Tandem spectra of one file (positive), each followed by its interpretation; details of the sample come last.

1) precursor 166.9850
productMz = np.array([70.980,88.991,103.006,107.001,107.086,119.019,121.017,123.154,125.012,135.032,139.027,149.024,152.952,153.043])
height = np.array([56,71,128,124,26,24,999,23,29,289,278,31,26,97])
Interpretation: Likely inorganic or metal-containing ion. A better scan would help confirm this. (p = 0.78). Retention 24.2 min.

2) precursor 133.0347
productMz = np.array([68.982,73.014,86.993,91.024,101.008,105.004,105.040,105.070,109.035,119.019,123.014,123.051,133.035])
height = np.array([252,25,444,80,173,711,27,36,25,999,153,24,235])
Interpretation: Likely magnesium adduct ion: MgC3H9O4+. (p = 0.97). Retention 24.2 min.

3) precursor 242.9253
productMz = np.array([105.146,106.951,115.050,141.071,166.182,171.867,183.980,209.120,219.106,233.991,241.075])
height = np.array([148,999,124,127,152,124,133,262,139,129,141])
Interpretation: No annotation. Retention 24.1 min.

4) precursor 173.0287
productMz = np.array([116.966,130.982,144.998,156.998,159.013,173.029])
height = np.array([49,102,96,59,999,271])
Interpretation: Likely magnesium adduct ion: MgC4H6N4ONa+. A better scan would help confirm this. (p = 0.82). Retention 24.3 min.

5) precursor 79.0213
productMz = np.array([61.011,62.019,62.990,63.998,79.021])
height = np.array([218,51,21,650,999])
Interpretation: Dimethyl sulfoxide, C[S+](C)[O-]; C2H6OS, [M+H]+. No standard was run. (p = 0.90). Retention 24.3 min.
Peaks: 61.011 C2H5S+ loss of H2O | 79.021 C2H7OS+ precursor
Candidates for C2H6OS [M+H]+, with the chance of each: Dimethyl sulfoxide, C[S+](C)[O-], p=0.90 | none of these, p=0.10

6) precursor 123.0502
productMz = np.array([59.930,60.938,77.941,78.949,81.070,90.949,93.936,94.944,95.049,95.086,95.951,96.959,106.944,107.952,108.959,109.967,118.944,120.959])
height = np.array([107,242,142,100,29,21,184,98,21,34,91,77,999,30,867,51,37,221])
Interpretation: Likely inorganic or metal-containing ion. (p = 0.80). Retention 24.4 min.

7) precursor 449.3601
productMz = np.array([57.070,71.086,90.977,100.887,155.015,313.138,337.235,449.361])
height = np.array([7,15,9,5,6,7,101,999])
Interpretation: Best ion formula, uncertain: C26H50NaO4+. (p = 0.73). Retention 24.1 min.
Peaks: 57.070 C4H9+ | 71.086 C5H11+ | 337.235 C18H34NaO4+ | 449.361 C26H50NaO4+ precursor
Candidates for C26H50O4 [M+Na]+, with the chance of each: bis (2ethylhexyl) sebacate, CCCCC(CC)COC(=O)CCCCCCCCC(=O)OCC(CC)CCCC, p=0.27 | bis(6-methylheptyl) decanedioate, CC(C)CCCCCOC(=O)CCCCCCCCC(=O)OCCCCCC(C)C, p=0.12 | Dioctyl sebacate, CCCCCCCCOC(=O)CCCCCCCCC(=O)OCCCCCCCC, p=0.08 | none of these, p=0.53

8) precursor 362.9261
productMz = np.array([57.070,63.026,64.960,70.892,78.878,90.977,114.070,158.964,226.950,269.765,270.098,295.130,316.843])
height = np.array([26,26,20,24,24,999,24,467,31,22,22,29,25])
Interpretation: Likely salt cluster ion: C5H5O10Na6+. (p = 0.94). Retention 24.1 min.

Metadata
MS platform: Q Exactive HF
Method: LC-HRMS Q Exactive HF, positive mode
Material: river surface water
Extract: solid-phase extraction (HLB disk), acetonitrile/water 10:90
Setting: river, Luxembourg monitoring
Dataset: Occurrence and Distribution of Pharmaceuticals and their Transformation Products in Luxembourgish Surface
